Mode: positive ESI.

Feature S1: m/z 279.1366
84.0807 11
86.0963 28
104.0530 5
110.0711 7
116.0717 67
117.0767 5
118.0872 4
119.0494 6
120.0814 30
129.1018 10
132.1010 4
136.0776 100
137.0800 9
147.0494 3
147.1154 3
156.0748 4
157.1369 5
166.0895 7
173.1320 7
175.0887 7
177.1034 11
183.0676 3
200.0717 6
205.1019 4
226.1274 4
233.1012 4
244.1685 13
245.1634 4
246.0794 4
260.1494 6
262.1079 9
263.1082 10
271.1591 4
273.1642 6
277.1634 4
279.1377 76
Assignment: [M+H]+ of C14H18N2O4; a weak lead is tyrosyl-proline, NC(Cc1ccc(O)cc1)C(=O)N1CCCC1C(=O)O or something close to it. Likely class: Carboxylic acids and derivatives. Observed at 1.8 min.
Fragment ions: 84.0807: C5H10N+ | 86.0963: C5H12N+ | 116.0717: C5H10NO2+ | 118.0872: C5H12NO2+ | 119.0494: C8H7O+ | 120.0814: C8H10N+ | 129.1018: C6H13N2O+ | 136.0776: C8H10NO+ | 173.1320: C13H17+ | 175.0887: C10H11N2O+ | 177.1034: C10H13N2O+ | 200.0717: C12H10NO2+ (C2H9NO2 lost) | 262.1079: C14H16NO4+ (NH3 lost) | 279.1377: C14H19N2O4+ precursor
Structure candidates for C14H18N2O4 [M+H]+, most likely first: tyrosyl-proline, NC(Cc1ccc(O)cc1)C(=O)N1CCCC1C(=O)O: 66% | none of these: 34%

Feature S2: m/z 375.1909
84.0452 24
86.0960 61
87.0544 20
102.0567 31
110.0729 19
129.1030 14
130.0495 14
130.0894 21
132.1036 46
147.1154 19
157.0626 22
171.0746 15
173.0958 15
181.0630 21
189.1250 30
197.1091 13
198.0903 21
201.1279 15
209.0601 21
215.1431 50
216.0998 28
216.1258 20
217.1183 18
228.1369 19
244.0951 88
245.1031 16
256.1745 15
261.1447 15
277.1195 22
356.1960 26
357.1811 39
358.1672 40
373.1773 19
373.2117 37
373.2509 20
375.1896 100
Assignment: C15H27N4O7+; most likely C15H26N4O7 as [M+H]+. No structure assigned. This scan alone may not settle the call. Observed at 1.8 min.
Fragment ions: 84.0452: C4H6NO+ | 86.0960: C5H12N+ | 87.0544: C3H7N2O+ | 102.0567: C4H8NO2+ | 110.0729: C5H8N3+ | 129.1030: C6H13N2O+ | 130.0495: C5H8NO3+ | 132.1036: C6H14NO2+ | 147.1154: C6H15N2O2+ | 157.0626: C6H9N2O3+ | 181.0630: C8H9N2O3+ | 189.1250: C8H17N2O3+ | 197.1091: C13H13N2+ | 216.0998: C8H14N3O4+ | 216.1258: C10H18NO4+ | 217.1183: C9H17N2O4+ | 228.1369: C10H18N3O3+ | 244.0951: C9H14N3O5+ | 261.1447: C11H21N2O5+ | 277.1195: C14H17N2O4+ (CH10N2O3 lost) | 357.1811: C15H25N4O6+ (H2O lost) | 358.1672: C15H24N3O7+ (NH3 lost) | 375.1896: C15H27N4O7+ precursor

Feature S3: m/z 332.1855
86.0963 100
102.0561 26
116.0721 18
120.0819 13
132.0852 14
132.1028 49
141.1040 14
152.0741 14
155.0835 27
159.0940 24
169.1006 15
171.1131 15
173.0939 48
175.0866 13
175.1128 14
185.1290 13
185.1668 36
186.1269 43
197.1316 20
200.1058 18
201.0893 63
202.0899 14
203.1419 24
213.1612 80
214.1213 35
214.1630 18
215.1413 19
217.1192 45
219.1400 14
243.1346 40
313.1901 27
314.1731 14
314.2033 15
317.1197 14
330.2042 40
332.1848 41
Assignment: C14H26N3O6+; most likely C14H25N3O6 as [M+H]+. No structure assigned. Observed at 1.8 min.
Fragment ions: 86.0963: C5H12N+ | 102.0561: C4H8NO2+ | 116.0721: C5H10NO2+ | 120.0819: C8H10N+ | 132.1028: C6H14NO2+ | 141.1040: C7H13N2O+ | 155.0835: C7H11N2O2+ | 159.0940: C10H11N2+ | 169.1006: C13H13+ | 171.1131: C8H15N2O2+ | 173.0939: C7H13N2O3+ | 175.0866: C10H11N2O+ | 175.1128: C12H15O+ | 185.1290: C9H17N2O2+ | 185.1668: C10H21N2O+ | 197.1316: C10H17N2O2+ | 201.0893: C8H13N2O4+ | 203.1419: C9H19N2O3+ | 213.1612: C11H21N2O2+ | 215.1413: C10H19N2O3+ | 217.1192: C9H17N2O4+ | 243.1346: C11H19N2O4+ (C3H7NO2 lost) | 314.1731: C14H24N3O5+ (H2O lost) | 332.1848: C14H26N3O6+ precursor

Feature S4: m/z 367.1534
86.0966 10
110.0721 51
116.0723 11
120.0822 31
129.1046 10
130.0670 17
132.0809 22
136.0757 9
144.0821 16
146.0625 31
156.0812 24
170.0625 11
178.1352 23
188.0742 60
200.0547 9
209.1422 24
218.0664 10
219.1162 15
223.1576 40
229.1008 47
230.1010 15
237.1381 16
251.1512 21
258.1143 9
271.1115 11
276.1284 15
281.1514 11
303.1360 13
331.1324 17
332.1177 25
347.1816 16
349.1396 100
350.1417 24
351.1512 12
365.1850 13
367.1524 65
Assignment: Ion formula probably C17H23N2O7+. This scan alone may not settle the call. Observed at 1.8 min.
Fragment ions: 86.0966: C5H12N+ | 116.0723: C5H10NO2+ | 120.0822: C8H10N+ | 129.1046: C6H13N2O+ | 130.0670: C9H8N+ | 132.0809: C9H10N+ | 136.0757: C8H10NO+ | 144.0821: C10H10N+ | 146.0625: C9H8NO+ | 156.0812: C11H10N+ | 170.0625: C11H8NO+ | 200.0547: C8H10NO5+ | 218.0664: C8H12NO6+ | 219.1162: C12H15N2O2+ | 229.1008: C13H13N2O2+ | 230.1010: C10H16NO5+ | 237.1381: C16H17N2+ | 258.1143: C15H16NO3+ | 271.1115: C15H15N2O3+ (C2H8O4 lost) | 281.1514: C14H21N2O4+ (C3H2O3 lost) | 303.1360: C16H19N2O4+ (CH2O2 + H2O lost) | 331.1324: C17H19N2O5+ (2 H2O lost) | 332.1177: C17H18NO6+ (H2O + NH3 lost) | 349.1396: C17H21N2O6+ (H2O lost) | 367.1524: C17H23N2O7+ precursor
Structure candidates for C17H22N2O7 [M+H]+, most likely first: N-(1-Deoxy-1-fructosyl)tryptophan, O=C(O)C(Cc1c[nH]c2ccccc12)NCC1(O)OC(CO)C(O)C1O: 13% | O=C(O)C(Cc1c[nH]c2ccccc12)NCC(=O)C(O)C(O)C(O)CO: 11% | none of these: 76%

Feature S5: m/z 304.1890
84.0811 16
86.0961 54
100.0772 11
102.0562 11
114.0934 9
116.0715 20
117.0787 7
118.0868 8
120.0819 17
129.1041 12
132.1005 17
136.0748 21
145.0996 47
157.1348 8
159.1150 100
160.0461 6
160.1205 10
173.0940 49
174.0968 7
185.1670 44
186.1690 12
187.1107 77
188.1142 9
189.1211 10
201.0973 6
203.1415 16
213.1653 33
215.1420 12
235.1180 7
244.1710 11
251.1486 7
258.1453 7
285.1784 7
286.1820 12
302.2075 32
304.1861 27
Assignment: C13H26N3O5+; most likely C13H25N3O5 as [M+H]+. No structure assigned. Observed at 1.8 min.
Fragment ions: 84.0811: C5H10N+ | 86.0961: C5H12N+ | 100.0772: C5H10NO+ | 102.0562: C4H8NO2+ | 114.0934: C6H12NO+ | 116.0715: C5H10NO2+ | 118.0868: C5H12NO2+ | 120.0819: C8H10N+ | 129.1041: C6H13N2O+ | 136.0748: C8H10NO+ | 145.0996: C6H13N2O2+ | 157.1348: C8H17N2O+ | 159.1150: C7H15N2O2+ | 173.0940: C7H13N2O3+ | 185.1670: C10H21N2O+ | 203.1415: C9H19N2O3+ | 215.1420: C10H19N2O3+ (C3H7NO2 lost) | 258.1453: C11H20N3O4+ (C2H6O lost) | 304.1861: C13H26N3O5+ precursor

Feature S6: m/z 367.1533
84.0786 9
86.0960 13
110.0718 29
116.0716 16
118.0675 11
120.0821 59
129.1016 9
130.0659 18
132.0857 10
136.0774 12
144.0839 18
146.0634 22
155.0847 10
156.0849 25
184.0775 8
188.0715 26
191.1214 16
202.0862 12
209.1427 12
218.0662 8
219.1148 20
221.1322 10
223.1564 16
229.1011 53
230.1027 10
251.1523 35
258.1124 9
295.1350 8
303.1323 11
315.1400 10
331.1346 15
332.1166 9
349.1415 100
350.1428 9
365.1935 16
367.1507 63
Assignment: Ion formula probably C17H23N2O7+. Observed at 1.8 min.
Fragment ions: 86.0960: C5H12N+ | 116.0716: C5H10NO2+ | 118.0675: C8H8N+ | 120.0821: C8H10N+ | 129.1016: C6H13N2O+ | 130.0659: C9H8N+ | 136.0774: C8H10NO+ | 155.0847: C12H11+ | 184.0775: C12H10NO+ | 188.0715: C11H10NO2+ | 202.0862: C12H12NO2+ | 218.0662: C8H12NO6+ | 219.1148: C12H15N2O2+ | 221.1322: C12H17N2O2+ | 229.1011: C13H13N2O2+ | 258.1124: C15H16NO3+ | 331.1346: C17H19N2O5+ (2 H2O lost) | 332.1166: C17H18NO6+ (H2O + NH3 lost) | 349.1415: C17H21N2O6+ (H2O lost) | 367.1507: C17H23N2O7+ precursor

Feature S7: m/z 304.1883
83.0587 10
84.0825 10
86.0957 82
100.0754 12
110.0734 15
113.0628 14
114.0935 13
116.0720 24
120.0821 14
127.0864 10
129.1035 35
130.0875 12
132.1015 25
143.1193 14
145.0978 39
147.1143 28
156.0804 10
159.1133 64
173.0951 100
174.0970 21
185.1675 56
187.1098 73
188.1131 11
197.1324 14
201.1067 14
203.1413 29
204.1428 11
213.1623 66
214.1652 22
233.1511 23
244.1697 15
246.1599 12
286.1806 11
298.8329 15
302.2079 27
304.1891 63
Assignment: Ion formula probably C13H26N3O5+. Observed at 1.9 min.
Fragment ions: 84.0825: C5H10N+ | 86.0957: C5H12N+ | 100.0754: C5H10NO+ | 114.0935: C6H12NO+ | 116.0720: C5H10NO2+ | 120.0821: C8H10N+ | 127.0864: C6H11N2O+ | 129.1035: C6H13N2O+ | 130.0875: C6H12NO2+ | 132.1015: C6H14NO2+ | 143.1193: C7H15N2O+ | 145.0978: C6H13N2O2+ | 147.1143: C6H15N2O2+ | 156.0804: C11H10N+ | 159.1133: C7H15N2O2+ | 185.1675: C10H21N2O+ | 187.1098: C8H15N2O3+ | 203.1413: C9H19N2O3+ | 213.1623: C11H21N2O2+ (C2H5NO3 lost) | 233.1511: C10H21N2O4+ (C3H5NO lost) | 244.1697: C11H22N3O3+ (C2H4O2 lost) | 286.1806: C13H24N3O4+ (H2O lost) | 304.1891: C13H26N3O5+ precursor

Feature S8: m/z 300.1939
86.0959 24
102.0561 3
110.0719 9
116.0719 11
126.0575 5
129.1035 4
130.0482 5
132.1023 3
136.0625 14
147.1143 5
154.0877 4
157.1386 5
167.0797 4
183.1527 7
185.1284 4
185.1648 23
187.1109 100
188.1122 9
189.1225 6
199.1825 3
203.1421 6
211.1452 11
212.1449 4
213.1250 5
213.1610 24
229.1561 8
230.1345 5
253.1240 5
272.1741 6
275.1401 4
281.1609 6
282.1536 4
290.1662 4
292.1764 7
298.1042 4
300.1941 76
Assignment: C14H26N3O4+; most likely C14H25N3O4 as [M+H]+. No structure assigned. Observed at 1.9 min.
Fragment ions: 86.0959: C5H12N+ | 110.0719: C5H8N3+ | 116.0719: C5H10NO2+ | 126.0575: C6H8NO2+ | 129.1035: C6H13N2O+ | 136.0625: C4H10NO4+ | 147.1143: C6H15N2O2+ | 185.1284: C9H17N2O2+ | 185.1648: C10H21N2O+ | 189.1225: C8H17N2O3+ | 203.1421: C9H19N2O3+ (C5H7NO lost) | 211.1452: C11H19N2O2+ (C3H7NO2 lost) | 213.1250: C10H17N2O3+ (C4H9NO lost) | 213.1610: C11H21N2O2+ (C3H5NO2 lost) | 229.1561: C11H21N2O3+ (C3H5NO lost) | 300.1941: C14H26N3O4+ precursor

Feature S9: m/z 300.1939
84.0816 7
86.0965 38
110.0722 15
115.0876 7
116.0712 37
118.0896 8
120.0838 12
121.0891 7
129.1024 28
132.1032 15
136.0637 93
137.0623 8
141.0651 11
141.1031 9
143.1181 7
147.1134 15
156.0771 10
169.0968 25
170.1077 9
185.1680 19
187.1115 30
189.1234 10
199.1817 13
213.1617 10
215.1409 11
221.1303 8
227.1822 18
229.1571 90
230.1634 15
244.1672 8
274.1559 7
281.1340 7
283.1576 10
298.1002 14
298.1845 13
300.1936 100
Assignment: Ion formula probably C14H26N3O4+. This scan alone may not settle the call. Observed at 1.9 min.
Fragment ions: 84.0816: C5H10N+ | 86.0965: C5H12N+ | 110.0722: C5H8N3+ | 115.0876: C5H11N2O+ | 116.0712: C5H10NO2+ | 129.1024: C6H13N2O+ | 132.1032: C6H14NO2+ | 137.0623: C8H9O2+ | 141.0651: C6H9N2O2+ | 141.1031: C7H13N2O+ | 143.1181: C7H15N2O+ | 147.1134: C6H15N2O2+ | 156.0771: C6H10N3O2+ | 169.0968: C8H13N2O2+ | 185.1680: C10H21N2O+ | 189.1234: C8H17N2O3+ | 199.1817: C11H23N2O+ | 213.1617: C11H21N2O2+ (C3H5NO2 lost) | 215.1409: C10H19N2O3+ (C4H7NO lost) | 221.1303: C12H17N2O2+ (C2H9NO2 lost) | 229.1571: C11H21N2O3+ (C3H5NO lost) | 244.1672: C11H22N3O3+ (C3H4O lost) | 300.1936: C14H26N3O4+ precursor
Structure candidates for C14H25N3O4 [M+H]+, most likely first: Leu-Ala-Pro, CC(C)CC(N)C(=O)NC(C)C(=O)N1CCCC1C(=O)O: 14% | Ile-Pro-Ala, CCC(C)C(N)C(=O)N1CCCC1C(=O)NC(C)C(=O)O: 4% | Ile-Ala-Pro, CCC(C)C(N)C(=O)NC(C)C(=O)N1CCCC1C(=O)O: 4% | Leu-Pro-Ala, CC(C)CC(N)C(=O)N1CCCC1C(=O)NC(C)C(=O)O: 4% | none of these: 74%

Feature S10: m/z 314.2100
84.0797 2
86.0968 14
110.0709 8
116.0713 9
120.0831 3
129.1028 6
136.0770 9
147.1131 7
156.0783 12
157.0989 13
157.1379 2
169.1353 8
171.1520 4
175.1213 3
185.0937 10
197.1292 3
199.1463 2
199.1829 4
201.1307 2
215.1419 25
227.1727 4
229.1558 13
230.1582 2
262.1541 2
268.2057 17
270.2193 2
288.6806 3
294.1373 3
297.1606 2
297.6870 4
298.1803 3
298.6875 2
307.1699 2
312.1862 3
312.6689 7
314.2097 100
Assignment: C15H28N3O4+; most likely C15H27N3O4 as [M+H]+. No structure assigned. Observed at 1.9 min.
Fragment ions: 84.0797: C5H10N+ | 86.0968: C5H12N+ | 110.0709: C5H8N3+ | 116.0713: C5H10NO2+ | 120.0831: C8H10N+ | 129.1028: C6H13N2O+ | 136.0770: C8H10NO+ | 147.1131: C6H15N2O2+ | 156.0783: C6H10N3O2+ | 157.0989: C7H13N2O2+ | 169.1353: C9H17N2O+ | 171.1520: C9H19N2O+ | 185.0937: C8H13N2O3+ | 197.1292: C10H17N2O2+ | 199.1463: C10H19N2O2+ | 199.1829: C11H23N2O+ | 201.1307: C14H17O+ | 215.1419: C10H19N2O3+ (C5H9NO lost) | 229.1558: C11H21N2O3+ (C4H7NO lost) | 262.1541: C14H20N3O2+ (CH8O2 lost) | 268.2057: C14H26N3O2+ (CH2O2 lost) | 270.2193: C14H28N3O2+ (CO2 lost) | 298.1803: C14H24N3O4+ (CH4 lost) | 314.2097: C15H28N3O4+ precursor

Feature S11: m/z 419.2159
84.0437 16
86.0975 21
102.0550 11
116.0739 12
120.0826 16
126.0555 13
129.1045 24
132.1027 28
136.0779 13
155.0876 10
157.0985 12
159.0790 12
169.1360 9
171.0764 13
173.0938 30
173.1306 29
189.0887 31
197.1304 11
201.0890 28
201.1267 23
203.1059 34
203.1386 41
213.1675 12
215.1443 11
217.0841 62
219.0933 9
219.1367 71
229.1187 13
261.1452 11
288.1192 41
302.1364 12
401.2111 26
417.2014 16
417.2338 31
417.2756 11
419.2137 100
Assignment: Ion formula probably C17H31N4O8+. Observed at 1.9 min.
Fragment ions: 84.0437: C4H6NO+ | 86.0975: C5H12N+ | 102.0550: C4H8NO2+ | 120.0826: C8H10N+ | 126.0555: C6H8NO2+ | 129.1045: C6H13N2O+ | 132.1027: C6H14NO2+ | 136.0779: C8H10NO+ | 155.0876: C12H11+ | 157.0985: C7H13N2O2+ | 159.0790: C6H11N2O3+ | 169.1360: C9H17N2O+ | 171.0764: C7H11N2O3+ | 173.0938: C7H13N2O3+ | 173.1306: C8H17N2O2+ | 189.0887: C7H13N2O4+ | 197.1304: C10H17N2O2+ | 201.0890: C8H13N2O4+ | 203.1386: C9H19N2O3+ | 215.1443: C15H19O+ | 217.0841: C8H13N2O5+ | 219.0933: C15H11N2+ | 229.1187: C10H17N2O4+ | 261.1452: C11H21N2O5+ | 288.1192: C11H18N3O6+ | 302.1364: C12H20N3O6+ | 419.2137: C17H31N4O8+ precursor

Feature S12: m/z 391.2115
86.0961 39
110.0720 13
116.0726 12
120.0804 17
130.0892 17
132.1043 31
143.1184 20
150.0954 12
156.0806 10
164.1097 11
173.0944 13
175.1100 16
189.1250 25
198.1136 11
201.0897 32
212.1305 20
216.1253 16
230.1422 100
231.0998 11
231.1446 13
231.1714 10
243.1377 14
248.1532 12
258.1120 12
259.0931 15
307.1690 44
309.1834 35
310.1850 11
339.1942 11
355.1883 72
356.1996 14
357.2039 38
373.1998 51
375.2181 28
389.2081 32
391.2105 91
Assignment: C17H31N2O8+; most likely C17H30N2O8 as [M+H]+. No structure assigned. This scan alone may not settle the call. Observed at 1.9 min.
Fragment ions: 86.0961: C5H12N+ | 116.0726: C5H10NO2+ | 120.0804: C8H10N+ | 132.1043: C6H14NO2+ | 143.1184: C7H15N2O+ | 156.0806: C11H10N+ | 164.1097: C10H14NO+ | 173.0944: C7H13N2O3+ | 175.1100: C7H15N2O3+ | 189.1250: C8H17N2O3+ | 198.1136: C10H16NO3+ | 201.0897: C8H13N2O4+ | 212.1305: C11H18NO3+ | 216.1253: C10H18NO4+ | 231.0998: C9H15N2O5+ | 231.1714: C11H23N2O3+ | 258.1120: C15H16NO3+ | 259.0931: C10H15N2O6+ | 307.1690: C16H23N2O4+ (CH8O4 lost) | 309.1834: C16H25N2O4+ (CH6O4 lost) | 355.1883: C17H27N2O6+ (2 H2O lost) | 373.1998: C17H29N2O7+ (H2O lost)
Structure candidates for C17H30N2O8 [M+H]+, most likely first: CC(C)CC(NCC(=O)C(O)C(O)C(O)CO)C(=O)N1CCCC1C(=O)O (in silico): 13% | none of these: 87%

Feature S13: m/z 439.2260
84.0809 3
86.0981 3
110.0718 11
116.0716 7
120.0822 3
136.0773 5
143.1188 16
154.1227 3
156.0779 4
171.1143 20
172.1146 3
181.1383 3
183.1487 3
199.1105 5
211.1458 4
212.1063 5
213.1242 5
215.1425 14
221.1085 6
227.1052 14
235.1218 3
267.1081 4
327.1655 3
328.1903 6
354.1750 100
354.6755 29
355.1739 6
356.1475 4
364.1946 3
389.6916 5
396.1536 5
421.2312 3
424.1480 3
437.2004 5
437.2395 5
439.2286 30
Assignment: Ranked ion formulas (unconfirmed): C25H31N2O5+ (78% of fragment height). Fragments with one fitting formula: 116.0716 C5H10NO2+. Observed at 2.0 min.

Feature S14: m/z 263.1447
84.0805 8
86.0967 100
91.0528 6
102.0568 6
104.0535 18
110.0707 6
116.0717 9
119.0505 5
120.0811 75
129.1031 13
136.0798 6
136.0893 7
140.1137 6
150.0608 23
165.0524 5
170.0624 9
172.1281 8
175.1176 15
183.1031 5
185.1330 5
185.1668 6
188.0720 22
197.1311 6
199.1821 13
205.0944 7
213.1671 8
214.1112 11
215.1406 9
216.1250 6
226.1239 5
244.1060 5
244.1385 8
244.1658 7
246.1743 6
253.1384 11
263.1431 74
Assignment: Ion formula probably C11H23N2O3S+. Likely class: Carboxylic acids and derivatives. Observed at 2.0 min.
Fragment ions: 84.0805: C5H10N+ | 86.0967: C5H12N+ | 102.0568: C4H8NO2+ | 104.0535: C4H10NS+ | 116.0717: C5H10NO2+ | 119.0505: C8H7O+ | 120.0811: C8H10N+ | 129.1031: C6H13N2O+ | 136.0798: C5H14NOS+ | 150.0608: C5H12NO2S+ | 170.0624: C8H12NOS+ (C3H11NO2 lost) | 175.1176: C9H19OS+ (C2H4N2O2 lost) | 183.1031: C10H15O3+ (CH8N2S lost) | 185.1668: C10H21N2O+ (CH2O2S lost) | 197.1311: C10H17N2O2+ (CH6OS lost) | 199.1821: C11H23N2O+ (O2S lost) | 215.1406: C10H19N2O3+ (CH4S lost) | 263.1431: C11H23N2O3S+ precursor

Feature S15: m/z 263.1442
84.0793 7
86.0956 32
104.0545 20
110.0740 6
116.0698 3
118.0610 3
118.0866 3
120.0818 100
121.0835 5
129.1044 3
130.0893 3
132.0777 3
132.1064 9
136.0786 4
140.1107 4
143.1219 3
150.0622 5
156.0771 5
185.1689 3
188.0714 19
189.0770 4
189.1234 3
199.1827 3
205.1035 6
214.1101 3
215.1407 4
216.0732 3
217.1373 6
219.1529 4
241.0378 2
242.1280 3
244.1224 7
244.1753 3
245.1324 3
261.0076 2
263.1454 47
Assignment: [M+H]+ of C11H22N2O3S; a weak lead is Leu-met, CSCCC(NC(=O)C(N)CC(C)C)C(=O)O or something close to it. Likely class: Carboxylic acids and derivatives. This scan alone may not settle the call. Observed at 2.0 min.
Fragment ions: 84.0793: C5H10N+ | 86.0956: C5H12N+ | 104.0545: C4H10NS+ | 120.0818: C8H10N+ | 136.0786: C5H14NOS+ | 205.1035: C8H17N2O2S+ (C3H6O lost) | 217.1373: C10H21N2OS+ (CH2O2 lost) | 219.1529: C10H23N2OS+ (CO2 lost) | 263.1454: C11H23N2O3S+ precursor
Structure candidates for C11H22N2O3S [M+H]+, most likely first: H-Ile-Met-OH, CCC(C)C(N)C(=O)NC(CCSC)C(=O)O: 7% | Leu-met, CSCCC(NC(=O)C(N)CC(C)C)C(=O)O: 3% | none of these: 90%

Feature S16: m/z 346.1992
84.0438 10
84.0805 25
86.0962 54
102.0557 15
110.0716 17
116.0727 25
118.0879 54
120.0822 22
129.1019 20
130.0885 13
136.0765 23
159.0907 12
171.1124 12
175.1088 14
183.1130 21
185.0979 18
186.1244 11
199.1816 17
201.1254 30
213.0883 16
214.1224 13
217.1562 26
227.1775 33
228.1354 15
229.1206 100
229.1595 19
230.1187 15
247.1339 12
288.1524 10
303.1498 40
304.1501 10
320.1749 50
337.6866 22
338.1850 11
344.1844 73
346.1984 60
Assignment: C15H28N3O6+; most likely C15H27N3O6 as [M+H]+. No structure assigned. Observed at 2.0 min.
Fragment ions: 84.0438: C4H6NO+ | 84.0805: C5H10N+ | 86.0962: C5H12N+ | 102.0557: C4H8NO2+ | 110.0716: C5H8N3+ | 116.0727: C5H10NO2+ | 118.0879: C5H12NO2+ | 120.0822: C8H10N+ | 129.1019: C6H13N2O+ | 130.0885: C6H12NO2+ | 136.0765: C8H10NO+ | 171.1124: C8H15N2O2+ | 175.1088: C7H15N2O3+ | 183.1130: C9H15N2O2+ | 185.0979: C13H13O+ | 186.1244: C8H16N3O2+ | 199.1816: C11H23N2O+ | 201.1254: C9H17N2O3+ | 213.0883: C9H13N2O4+ | 214.1224: C14H16NO+ | 217.1562: C10H21N2O3+ | 227.1775: C12H23N2O2+ | 228.1354: C10H18N3O3+ | 229.1206: C10H17N2O4+ | 230.1187: C14H16NO2+ | 304.1501: C12H22N3O6+ (C3H6 lost) | 346.1984: C15H28N3O6+ precursor

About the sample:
Organism: Mus musculus
MS platform: maXis
Health: NASH, HCC, CD8KO
Strain: C57Bl/6
Treatment: high-fat diet
Method: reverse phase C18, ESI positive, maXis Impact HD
Extract: ethanol-water (9:1)
Antibiotics: none
Genotype: Cd8a knockout
Material: feces
Time: 11 months
Data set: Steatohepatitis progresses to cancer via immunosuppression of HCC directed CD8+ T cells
